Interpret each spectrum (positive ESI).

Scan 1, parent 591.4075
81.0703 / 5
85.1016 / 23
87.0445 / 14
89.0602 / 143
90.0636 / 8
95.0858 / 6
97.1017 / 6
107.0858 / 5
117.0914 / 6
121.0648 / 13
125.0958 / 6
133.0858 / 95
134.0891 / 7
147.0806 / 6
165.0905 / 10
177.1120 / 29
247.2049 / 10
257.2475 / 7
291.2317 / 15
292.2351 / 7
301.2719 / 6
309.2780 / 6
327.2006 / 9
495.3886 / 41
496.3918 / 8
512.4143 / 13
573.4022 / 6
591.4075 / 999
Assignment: Ion C29H60NaO10+, likely [M+Na]+ of C29H60O10; structure open. Class: Organooxygen compounds. This ion alone may not settle the call. Confidence 0.90. tR 5.4 min.
Annotated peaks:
- 85.1016: C6H13+
- 87.0445: C4H7O2+
- 89.0602: C4H9O2+
- 97.1017: C7H13+
- 117.0914: C6H13O2+
- 121.0648: C8H9O+
- 125.0958: C8H13O+
- 147.0806: C10H11O+
- 165.0905: C10H13O2+
- 177.1120: C8H17O4+
- 247.2049: C17H27O+
- 257.2475: C16H33O2+
- 291.2317: C19H31O2+
- 327.2006: C14H31O8+
- 495.3886: C26H55O8+ loss of C3H5NaO2
- 591.4075: C29H60NaO10+ precursor

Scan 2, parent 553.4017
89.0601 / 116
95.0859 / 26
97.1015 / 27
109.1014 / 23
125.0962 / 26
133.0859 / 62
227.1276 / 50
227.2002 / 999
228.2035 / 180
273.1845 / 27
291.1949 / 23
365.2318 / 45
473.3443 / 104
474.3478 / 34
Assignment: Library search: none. No confident formula. By mass alone: 89.0601 C4H9O2+. tR 5.4 min.

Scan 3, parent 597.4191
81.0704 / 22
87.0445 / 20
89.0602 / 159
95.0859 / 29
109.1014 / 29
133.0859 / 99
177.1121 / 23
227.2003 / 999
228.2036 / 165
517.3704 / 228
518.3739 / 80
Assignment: [M+H]+ of C30H60O11; a weak lead is CCCCCCCCCCCC(=O)OCCOCCOCCOCCOCCOCCOCCOCCOCCO or something close to it. Confidence 0.53. tR 5.4 min.
Candidates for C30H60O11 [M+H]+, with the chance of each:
- CCCCCCCCCCCC(=O)OCCOCCOCCOCCOCCOCCOCCOCCOCCO 53%
- something else 47%
Annotated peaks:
- 89.0602: C4H9O2+
- 227.2003: C14H27O2+

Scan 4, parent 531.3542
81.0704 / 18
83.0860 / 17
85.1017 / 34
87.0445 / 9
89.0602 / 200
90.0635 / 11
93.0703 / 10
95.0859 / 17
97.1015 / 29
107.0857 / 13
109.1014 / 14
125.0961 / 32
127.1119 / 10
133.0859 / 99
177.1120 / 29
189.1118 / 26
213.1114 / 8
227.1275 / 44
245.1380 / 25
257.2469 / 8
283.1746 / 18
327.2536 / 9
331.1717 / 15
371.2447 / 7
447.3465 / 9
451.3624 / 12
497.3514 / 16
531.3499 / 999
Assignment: Tentative composition C28H51O9+. tR 5.4 min.
Annotated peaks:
- 81.0704: C6H9+
- 83.0860: C6H11+
- 85.1017: C6H13+
- 87.0445: C4H7O2+
- 89.0602: C4H9O2+
- 93.0703: C7H9+
- 95.0859: C7H11+
- 97.1015: C7H13+
- 107.0857: C8H11+
- 109.1014: C8H13+
- 125.0961: C8H13O+
- 127.1119: C8H15O+
- 177.1120: C8H17O4+
- 189.1118: C9H17O4+
- 213.1114: C11H17O4+
- 227.1275: C12H19O4+
- 245.1380: C12H21O5+
- 257.2469: C16H33O2+
- 283.1746: C12H27O7+
- 327.2536: C19H35O4+
- 531.3499: C28H51O9+ precursor

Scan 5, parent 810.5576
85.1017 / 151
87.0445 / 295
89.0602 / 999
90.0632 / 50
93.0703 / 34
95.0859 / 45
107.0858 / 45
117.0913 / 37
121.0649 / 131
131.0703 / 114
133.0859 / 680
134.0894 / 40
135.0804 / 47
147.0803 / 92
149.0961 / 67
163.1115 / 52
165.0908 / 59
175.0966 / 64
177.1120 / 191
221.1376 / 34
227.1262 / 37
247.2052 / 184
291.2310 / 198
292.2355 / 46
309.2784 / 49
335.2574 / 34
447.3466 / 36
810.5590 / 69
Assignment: [M+NH4]+ of C41H76O14; a weak lead is CCCCCCCCCc1ccc(OCCOCCOCCOCCOCCOCCOCCOCCOCCOCCOCCOCCOCCO)cc1 or something close to it. Confidence 0.52. tR 5.4 min.
Candidates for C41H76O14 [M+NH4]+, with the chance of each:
- CCCCCCCCCc1ccc(OCCOCCOCCOCCOCCOCCOCCOCCOCCOCCOCCOCCOCCO)cc1 23%
- CCCCCCC(C)(C)c1ccc(OCCOCCOCCOCCOCCOCCOCCOCCOCCOCCOCCOCCOCCO)cc1 5%
- CCC(C)CCC(CC)c1ccc(OCCOCCOCCOCCOCCOCCOCCOCCOCCOCCOCCOCCOCCO)cc1 5%
- CCCCCC(C)(CC)c1ccc(OCCOCCOCCOCCOCCOCCOCCOCCOCCOCCOCCOCCOCCO)cc1 3%
- something else 64%
Annotated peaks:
- 85.1017: C6H13+
- 87.0445: C4H7O2+
- 89.0602: C4H9O2+
- 95.0859: C7H11+
- 107.0858: C8H11+
- 121.0649: C8H9O+
- 131.0703: C6H11O3+
- 135.0804: C9H11O+
- 147.0803: C10H11O+
- 149.0961: C10H13O+
- 163.1115: C11H15O+
- 165.0908: C10H13O2+
- 175.0966: C8H15O4+
- 177.1120: C8H17O4+
- 247.2052: C17H27O+
- 291.2310: C19H31O2+
- 309.2784: C20H37O2+
- 810.5590: C41H80NO14+ precursor

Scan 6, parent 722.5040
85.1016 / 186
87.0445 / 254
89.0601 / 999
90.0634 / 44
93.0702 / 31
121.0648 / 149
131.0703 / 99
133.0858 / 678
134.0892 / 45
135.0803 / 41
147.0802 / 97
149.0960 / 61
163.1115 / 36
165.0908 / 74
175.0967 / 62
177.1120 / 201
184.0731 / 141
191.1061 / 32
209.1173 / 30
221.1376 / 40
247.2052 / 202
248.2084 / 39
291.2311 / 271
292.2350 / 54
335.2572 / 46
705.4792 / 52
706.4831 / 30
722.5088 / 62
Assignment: [M+NH4]+ of C37H68O12; a weak lead is CCCCCCCCCc1ccc(OCCOCCOCCOCCOCCOCCOCCOCCOCCOCCOCCO)cc1 or something close to it. Class: Phenol ethers. Confidence 0.52. tR 5.4 min.
Candidates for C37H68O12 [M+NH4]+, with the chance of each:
- CCCCCCCCCc1ccc(OCCOCCOCCOCCOCCOCCOCCOCCOCCOCCOCCO)cc1 34%
- CCCCCCC(C)(C)c1ccc(OCCOCCOCCOCCOCCOCCOCCOCCOCCOCCOCCO)cc1 9%
- CCC(C)CCC(CC)c1ccc(OCCOCCOCCOCCOCCOCCOCCOCCOCCOCCOCCO)cc1 4%
- something else 53%
Annotated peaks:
- 85.1016: C6H13+
- 87.0445: C4H7O2+
- 89.0601: C4H9O2+
- 121.0648: C8H9O+
- 131.0703: C6H11O3+
- 135.0803: C9H11O+
- 147.0802: C10H11O+
- 149.0960: C10H13O+
- 165.0908: C10H13O2+
- 175.0967: C8H15O4+
- 177.1120: C8H17O4+
- 184.0731: C9H12O4+•
- 221.1376: C10H21O5+
- 247.2052: C17H27O+
- 291.2311: C19H31O2+
- 335.2572: C21H35O3+
- 705.4792: C37H69O12+ loss of NH3
- 722.5088: C37H72NO12+ precursor

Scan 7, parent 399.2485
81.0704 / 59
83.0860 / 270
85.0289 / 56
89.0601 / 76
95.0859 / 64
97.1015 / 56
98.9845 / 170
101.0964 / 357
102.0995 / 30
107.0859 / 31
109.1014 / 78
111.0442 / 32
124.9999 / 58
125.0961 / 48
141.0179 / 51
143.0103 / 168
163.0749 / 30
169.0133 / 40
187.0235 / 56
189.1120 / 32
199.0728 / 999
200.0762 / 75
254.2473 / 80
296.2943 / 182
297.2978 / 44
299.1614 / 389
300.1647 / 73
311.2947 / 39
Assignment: [M+H]+ of C18H39O7P, probably Tri(butoxyethyl)phosphate, CCCCOCCOP(=O)(OCCOCCCC)OCCOCCCC. Class: Organic phosphoric acids and derivatives. A better scan would help confirm this. Confidence 0.77. tR 5.4 min.
Candidates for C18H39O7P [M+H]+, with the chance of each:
- Tri(butoxyethyl)phosphate, CCCCOCCOP(=O)(OCCOCCCC)OCCOCCCC 77%
- something else 23%
Annotated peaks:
- 81.0704: C6H9+
- 83.0860: C6H11+
- 85.0289: C4H5O2+
- 89.0601: C4H9O2+
- 95.0859: C7H11+
- 97.1015: C7H13+
- 98.9845: H4O4P+
- 101.0964: C6H13O+
- 109.1014: C8H13+
- 124.9999: C2H6O4P+
- 125.0961: C8H13O+
- 141.0179: C6H5O4+
- 143.0103: C2H8O5P+
- 199.0728: C6H16O5P+
- 299.1614: C12H28O6P+ loss of C6H12O

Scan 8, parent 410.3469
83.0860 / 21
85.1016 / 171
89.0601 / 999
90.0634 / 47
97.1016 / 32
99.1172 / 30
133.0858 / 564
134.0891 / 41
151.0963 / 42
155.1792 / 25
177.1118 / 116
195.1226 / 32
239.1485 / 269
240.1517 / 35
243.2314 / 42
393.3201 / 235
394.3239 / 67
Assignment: [M+NH4]+ of C21H44O6; a weak lead is 2-[2-[2-[2-(2-undecoxyethoxy)ethoxy]ethoxy]ethoxy]ethanol, CCCCCCCCCCCOCCOCCOCCOCCOCCO or something close to it. Class: Organooxygen compounds. Confidence 0.66. tR 5.4 min.
Candidates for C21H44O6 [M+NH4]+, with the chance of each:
- 2-[2-[2-[2-(2-undecoxyethoxy)ethoxy]ethoxy]ethoxy]ethanol, CCCCCCCCCCCOCCOCCOCCOCCOCCO 66%
- CC(C)CCCCCCCCOCCOCCOCCOCCOCCO 5%
- something else 29%
Annotated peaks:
- 85.1016: C6H13+
- 151.0963: C6H15O4+
- 239.1485: C10H23O6+ loss of C11H25N
- 393.3201: C21H45O6+ loss of NH3

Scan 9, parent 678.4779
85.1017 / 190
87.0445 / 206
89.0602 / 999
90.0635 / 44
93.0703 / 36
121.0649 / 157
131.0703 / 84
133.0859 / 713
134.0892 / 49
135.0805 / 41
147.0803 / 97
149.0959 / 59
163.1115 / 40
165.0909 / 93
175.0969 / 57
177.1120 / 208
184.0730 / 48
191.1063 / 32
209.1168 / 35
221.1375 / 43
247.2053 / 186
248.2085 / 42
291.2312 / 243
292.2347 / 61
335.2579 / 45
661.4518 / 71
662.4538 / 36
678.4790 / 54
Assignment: [M+NH4]+ of C35H64O11; a weak lead is CCCCCCCCCc1ccc(OCCOCCOCCOCCOCCOCCOCCOCCOCCOCCO)cc1 or something close to it. Class: Phenol ethers. Confidence 0.52. tR 5.4 min.
Candidates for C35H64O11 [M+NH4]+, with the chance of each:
- CCCCCCCCCc1ccc(OCCOCCOCCOCCOCCOCCOCCOCCOCCOCCO)cc1 18%
- CCCCCCC(C)(C)c1ccc(OCCOCCOCCOCCOCCOCCOCCOCCOCCOCCO)cc1 14%
- CC(C)CC(C)CC(C)c1ccc(OCCOCCOCCOCCOCCOCCOCCOCCOCCOCCO)cc1 6%
- something else 62%
Annotated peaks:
- 85.1017: C6H13+
- 87.0445: C4H7O2+
- 89.0602: C4H9O2+
- 121.0649: C8H9O+
- 131.0703: C6H11O3+
- 135.0805: C9H11O+
- 147.0803: C10H11O+
- 149.0959: C10H13O+
- 165.0909: C10H13O2+
- 175.0969: C8H15O4+
- 177.1120: C8H17O4+
- 221.1375: C10H21O5+
- 247.2053: C17H27O+
- 291.2312: C19H31O2+
- 335.2579: C21H35O3+
- 661.4518: C35H65O11+ loss of NH3
- 678.4790: C35H68NO11+ precursor

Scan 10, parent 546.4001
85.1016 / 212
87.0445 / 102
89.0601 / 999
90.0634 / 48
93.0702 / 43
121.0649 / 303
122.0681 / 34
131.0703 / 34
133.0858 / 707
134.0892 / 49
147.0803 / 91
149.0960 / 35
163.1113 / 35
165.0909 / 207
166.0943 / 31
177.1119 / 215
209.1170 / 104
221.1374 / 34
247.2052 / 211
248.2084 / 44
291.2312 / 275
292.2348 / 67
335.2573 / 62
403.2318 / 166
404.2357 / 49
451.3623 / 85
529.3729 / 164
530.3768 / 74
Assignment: [M+NH4]+ of C29H52O8; a weak lead is CCCCCCCCCc1ccc(OCCOCCOCCOCCOCCOCCOCCO)cc1 or something close to it. Class: Benzene and substituted derivatives. Confidence 0.52. tR 5.4 min.
Candidates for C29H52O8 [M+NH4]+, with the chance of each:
- CCCCCCCCCc1ccc(OCCOCCOCCOCCOCCOCCOCCO)cc1 22%
- CCCCCCC(C)(C)c1ccc(OCCOCCOCCOCCOCCOCCOCCO)cc1 18%
- something else 60%
Annotated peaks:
- 85.1016: C6H13+
- 87.0445: C4H7O2+
- 93.0702: C7H9+
- 121.0649: C8H9O+
- 147.0803: C10H11O+
- 165.0909: C10H13O2+
- 209.1170: C12H17O3+
- 247.2052: C17H27O+
- 291.2312: C19H31O2+
- 403.2318: C20H35O8+ loss of C9H21N
- 451.3623: C24H51O7+ loss of C5H5NO
- 529.3729: C29H53O8+ loss of NH3

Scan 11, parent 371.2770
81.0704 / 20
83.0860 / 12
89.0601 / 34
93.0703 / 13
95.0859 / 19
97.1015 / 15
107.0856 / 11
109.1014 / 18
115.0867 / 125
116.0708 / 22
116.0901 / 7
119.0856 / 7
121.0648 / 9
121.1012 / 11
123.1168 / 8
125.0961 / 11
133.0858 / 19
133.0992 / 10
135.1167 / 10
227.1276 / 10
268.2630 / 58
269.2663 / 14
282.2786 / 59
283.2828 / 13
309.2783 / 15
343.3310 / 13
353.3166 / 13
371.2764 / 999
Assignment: The ion is C19H40NaO5+. This ion alone may not settle the call. tR 5.4 min.

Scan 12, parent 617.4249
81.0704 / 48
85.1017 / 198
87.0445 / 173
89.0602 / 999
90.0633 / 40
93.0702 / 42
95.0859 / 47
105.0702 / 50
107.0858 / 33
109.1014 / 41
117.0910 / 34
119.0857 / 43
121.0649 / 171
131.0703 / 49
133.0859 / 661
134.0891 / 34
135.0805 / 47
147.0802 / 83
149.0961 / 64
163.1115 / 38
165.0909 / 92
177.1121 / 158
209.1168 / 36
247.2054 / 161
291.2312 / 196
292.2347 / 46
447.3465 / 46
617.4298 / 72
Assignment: [M+H]+ of C33H60O10; probably Nonoxynol-9, CCCCCCCCCc1ccc(OCCOCCOCCOCCOCCOCCOCCOCCOCCO)cc1 or a near isomer. Confidence 0.81. tR 5.4 min.
Candidates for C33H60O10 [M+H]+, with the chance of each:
- Nonoxynol-9, CCCCCCCCCc1ccc(OCCOCCOCCOCCOCCOCCOCCOCCOCCO)cc1 49%
- CCC(C)CCC(CC)c1ccc(OCCOCCOCCOCCOCCOCCOCCOCCOCCO)cc1 10%
- CCCCCCCCCc1ccccc1OCCOCCOCCOCCOCCOCCOCCOCCOCCO 6%
- CCC(C)CC(C)(CC)c1ccc(OCCOCCOCCOCCOCCOCCOCCOCCOCCO)cc1 4%
- something else 31%
Annotated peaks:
- 81.0704: C6H9+
- 85.1017: C6H13+
- 87.0445: C4H7O2+
- 89.0602: C4H9O2+
- 93.0702: C7H9+
- 95.0859: C7H11+
- 105.0702: C8H9+
- 109.1014: C8H13+
- 119.0857: C9H11+
- 121.0649: C8H9O+
- 131.0703: C6H11O3+
- 135.0805: C9H11O+
- 147.0802: C10H11O+
- 149.0961: C10H13O+
- 165.0909: C10H13O2+
- 177.1121: C8H17O4+
- 247.2054: C17H27O+
- 291.2312: C19H31O2+
- 617.4298: C33H61O10+ precursor

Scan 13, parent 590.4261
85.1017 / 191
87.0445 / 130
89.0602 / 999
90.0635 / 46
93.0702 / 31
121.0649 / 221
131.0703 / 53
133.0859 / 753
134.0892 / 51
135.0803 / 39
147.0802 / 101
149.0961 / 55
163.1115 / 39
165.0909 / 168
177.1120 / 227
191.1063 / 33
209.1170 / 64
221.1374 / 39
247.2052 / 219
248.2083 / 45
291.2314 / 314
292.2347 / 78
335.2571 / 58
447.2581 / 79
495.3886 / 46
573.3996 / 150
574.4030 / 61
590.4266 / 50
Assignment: [M+NH4]+ of C31H56O9; a weak lead is CCCCCCCCCc1ccc(OCCOCCOCCOCCOCCOCCOCCOCCO)cc1 or something close to it. Class: Phenol ethers. Confidence 0.52. tR 5.4 min.
Candidates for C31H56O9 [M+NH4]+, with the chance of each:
- CCCCCCCCCc1ccc(OCCOCCOCCOCCOCCOCCOCCOCCO)cc1 30%
- CCCCCCC(C)(C)c1ccc(OCCOCCOCCOCCOCCOCCOCCOCCO)cc1 20%
- something else 50%
Annotated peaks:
- 85.1017: C6H13+
- 87.0445: C4H7O2+
- 121.0649: C8H9O+
- 131.0703: C6H11O3+
- 147.0802: C10H11O+
- 149.0961: C10H13O+
- 165.0909: C10H13O2+
- 209.1170: C12H17O3+
- 247.2052: C17H27O+
- 291.2314: C19H31O2+
- 447.2581: C22H39O9+ loss of C9H21N
- 495.3886: C26H55O8+ loss of C5H5NO
- 573.3996: C31H57O9+ loss of NH3
- 590.4266: C31H60NO9+ precursor

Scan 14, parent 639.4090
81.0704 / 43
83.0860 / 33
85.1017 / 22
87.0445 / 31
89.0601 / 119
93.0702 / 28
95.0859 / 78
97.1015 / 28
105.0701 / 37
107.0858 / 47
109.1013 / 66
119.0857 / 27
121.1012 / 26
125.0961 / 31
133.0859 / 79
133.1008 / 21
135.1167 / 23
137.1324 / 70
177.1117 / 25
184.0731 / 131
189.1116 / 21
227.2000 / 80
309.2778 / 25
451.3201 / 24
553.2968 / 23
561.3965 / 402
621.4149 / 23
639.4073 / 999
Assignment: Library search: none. Candidate ion formulas, none certain: C33H60NaO10+ 0.10. By mass alone: 137.1324 C10H17+, 135.1167 C10H15+, 125.0961 C8H13O+, 121.1012 C9H13+, 119.0857 C9H11+, 109.1013 C8H13+, 107.0858 C8H11+, 105.0701 C8H9+, 97.1015 C7H13+, 95.0859 C7H11+, 93.0702 C7H9+, 89.0601 C4H9O2+, 87.0445 C4H7O2+, 85.1017 C6H13+, 83.0860 C6H11+, 81.0704 C6H9+. tR 5.5 min.

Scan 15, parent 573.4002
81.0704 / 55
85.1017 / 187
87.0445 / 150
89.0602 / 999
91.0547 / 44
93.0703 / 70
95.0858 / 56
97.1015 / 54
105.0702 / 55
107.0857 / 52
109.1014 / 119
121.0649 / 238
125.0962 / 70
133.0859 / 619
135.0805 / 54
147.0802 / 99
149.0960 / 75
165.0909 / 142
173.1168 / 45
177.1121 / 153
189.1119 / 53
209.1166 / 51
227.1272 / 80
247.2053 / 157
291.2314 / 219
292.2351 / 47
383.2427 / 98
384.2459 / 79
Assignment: [M+H]+ of C31H56O9; a weak lead is CCCCCCCCCc1ccc(OCCOCCOCCOCCOCCOCCOCCOCCO)cc1 or something close to it. Class: Phenol ethers. Confidence 0.52. tR 5.5 min.
Candidates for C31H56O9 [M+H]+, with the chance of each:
- CCCCCCCCCc1ccc(OCCOCCOCCOCCOCCOCCOCCOCCO)cc1 25%
- CCCCCCC(C)(C)c1ccc(OCCOCCOCCOCCOCCOCCOCCOCCO)cc1 6%
- CCC(C)CCC(CC)c1ccc(OCCOCCOCCOCCOCCOCCOCCOCCO)cc1 3%
- something else 66%
Annotated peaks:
- 81.0704: C6H9+
- 85.1017: C6H13+
- 87.0445: C4H7O2+
- 91.0547: C7H7+
- 93.0703: C7H9+
- 95.0858: C7H11+
- 97.1015: C7H13+
- 105.0702: C8H9+
- 107.0857: C8H11+
- 109.1014: C8H13+
- 121.0649: C8H9O+
- 125.0962: C8H13O+
- 135.0805: C9H11O+
- 147.0802: C10H11O+
- 149.0960: C10H13O+
- 165.0909: C10H13O2+
- 173.1168: C9H17O3+
- 189.1119: C9H17O4+
- 209.1166: C12H17O3+
- 227.1272: C12H19O4+
- 247.2053: C17H27O+
- 291.2314: C19H31O2+
- 383.2427: C21H35O6+ loss of C10H22O3

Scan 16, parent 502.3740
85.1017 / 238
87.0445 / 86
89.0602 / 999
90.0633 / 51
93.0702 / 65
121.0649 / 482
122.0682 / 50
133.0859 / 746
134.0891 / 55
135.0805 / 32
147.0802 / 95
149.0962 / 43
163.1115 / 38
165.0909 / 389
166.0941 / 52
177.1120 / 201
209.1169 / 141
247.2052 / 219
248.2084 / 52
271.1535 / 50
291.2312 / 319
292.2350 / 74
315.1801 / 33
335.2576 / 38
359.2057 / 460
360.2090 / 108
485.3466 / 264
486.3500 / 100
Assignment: [M+NH4]+ of C27H48O7; a weak lead is CCCCCCCCCc1ccc(OCCOCCOCCOCCOCCOCCO)cc1 or something close to it. Class: Benzene and substituted derivatives. Confidence 0.51. tR 5.5 min.
Candidates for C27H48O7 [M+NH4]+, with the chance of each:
- CCCCCCC(C)(C)c1ccc(OCCOCCOCCOCCOCCOCCO)cc1 21%
- CCCCCCCCCc1ccc(OCCOCCOCCOCCOCCOCCO)cc1 14%
- something else 65%
Annotated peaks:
- 85.1017: C6H13+
- 87.0445: C4H7O2+
- 93.0702: C7H9+
- 121.0649: C8H9O+
- 147.0802: C10H11O+
- 149.0962: C10H13O+
- 165.0909: C10H13O2+
- 209.1169: C12H17O3+
- 247.2052: C17H27O+
- 271.1535: C14H23O5+
- 359.2057: C18H31O7+ loss of C9H21N
- 485.3466: C27H49O7+ loss of NH3

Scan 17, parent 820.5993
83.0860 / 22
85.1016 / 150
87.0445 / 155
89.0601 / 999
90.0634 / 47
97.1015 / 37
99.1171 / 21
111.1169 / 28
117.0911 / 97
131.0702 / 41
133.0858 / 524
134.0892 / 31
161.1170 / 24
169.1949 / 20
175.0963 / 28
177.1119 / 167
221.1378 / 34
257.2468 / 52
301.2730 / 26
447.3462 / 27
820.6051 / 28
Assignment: [M+NH4]+ of C40H82O15; a weak lead is CCCCCCCCCCCCOCCOCCOCCOCCOCCOCCOCCOCCOCCOCCOCCOCCOCCOCCO or something close to it. Class: Organooxygen compounds. Confidence 0.56. tR 5.5 min.
Candidates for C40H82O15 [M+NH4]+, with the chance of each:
- CCCCCCCCCCCCOCCOCCOCCOCCOCCOCCOCCOCCOCCOCCOCCOCCOCCOCCO 56%
- something else 44%
Annotated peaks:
- 85.1016: C6H13+
- 87.0445: C4H7O2+
- 89.0601: C4H9O2+
- 117.0911: C6H13O2+
- 131.0702: C6H11O3+
- 177.1119: C8H17O4+
- 257.2468: C16H33O2+
- 820.6051: C40H86NO15+ precursor

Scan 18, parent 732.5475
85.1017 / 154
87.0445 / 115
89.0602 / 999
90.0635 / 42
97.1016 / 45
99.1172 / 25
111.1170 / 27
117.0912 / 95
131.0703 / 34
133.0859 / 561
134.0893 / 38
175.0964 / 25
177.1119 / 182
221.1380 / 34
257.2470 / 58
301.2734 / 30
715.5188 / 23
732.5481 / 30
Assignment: [M+NH4]+ of C36H74O13; a weak lead is CCCCCCCCCCCCOCCOCCOCCOCCOCCOCCOCCOCCOCCOCCOCCOCCO or something close to it. Class: Organooxygen compounds. Confidence 0.55. tR 5.5 min.
Candidates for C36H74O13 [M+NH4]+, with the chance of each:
- CCCCCCCCCCCCOCCOCCOCCOCCOCCOCCOCCOCCOCCOCCOCCOCCO 55%
- something else 45%
Annotated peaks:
- 85.1017: C6H13+
- 87.0445: C4H7O2+
- 89.0602: C4H9O2+
- 97.1016: C7H13+
- 117.0912: C6H13O2+
- 177.1119: C8H17O4+
- 257.2470: C16H33O2+
- 732.5481: C36H78NO13+ precursor

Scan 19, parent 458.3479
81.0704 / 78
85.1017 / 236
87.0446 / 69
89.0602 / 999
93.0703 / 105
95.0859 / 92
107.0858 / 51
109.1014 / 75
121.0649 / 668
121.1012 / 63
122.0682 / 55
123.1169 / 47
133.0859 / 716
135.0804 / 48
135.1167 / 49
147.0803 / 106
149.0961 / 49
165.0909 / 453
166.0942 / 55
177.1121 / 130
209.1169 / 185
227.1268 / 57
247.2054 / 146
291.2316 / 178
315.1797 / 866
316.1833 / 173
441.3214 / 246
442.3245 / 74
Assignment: [M+NH4]+ of C25H44O6; a weak lead is CCCCCCCCCc1ccc(OCCOCCOCCOCCOCCO)cc1 or something close to it. Class: Benzene and substituted derivatives. Confidence 0.51. tR 5.5 min.
Candidates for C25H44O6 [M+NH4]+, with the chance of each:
- CCCCCCC(C)(C)c1ccc(OCCOCCOCCOCCOCCO)cc1 28%
- CCCCCCCCCc1ccc(OCCOCCOCCOCCOCCO)cc1 14%
- something else 58%
Annotated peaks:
- 81.0704: C6H9+
- 85.1017: C6H13+
- 87.0446: C4H7O2+
- 93.0703: C7H9+
- 95.0859: C7H11+
- 107.0858: C8H11+
- 109.1014: C8H13+
- 121.0649: C8H9O+
- 121.1012: C9H13+
- 123.1169: C9H15+
- 135.0804: C9H11O+
- 135.1167: C10H15+
- 147.0803: C10H11O+
- 149.0961: C10H13O+
- 165.0909: C10H13O2+
- 209.1169: C12H17O3+
- 227.1268: C12H19O4+
- 247.2054: C17H27O+
- 315.1797: C16H27O6+ loss of C9H21N
- 441.3214: C25H45O6+ loss of NH3

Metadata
Source given for the study: environmental samples
Instrument: Q Exactive
Study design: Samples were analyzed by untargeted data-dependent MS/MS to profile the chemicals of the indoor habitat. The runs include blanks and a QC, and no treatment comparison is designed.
Material: surface swab
Extract: 50% ethanol swab
Setting: roommates apartment
Title: MS Human Habitat Group 4
Tags: Room, floor, furniture, environment
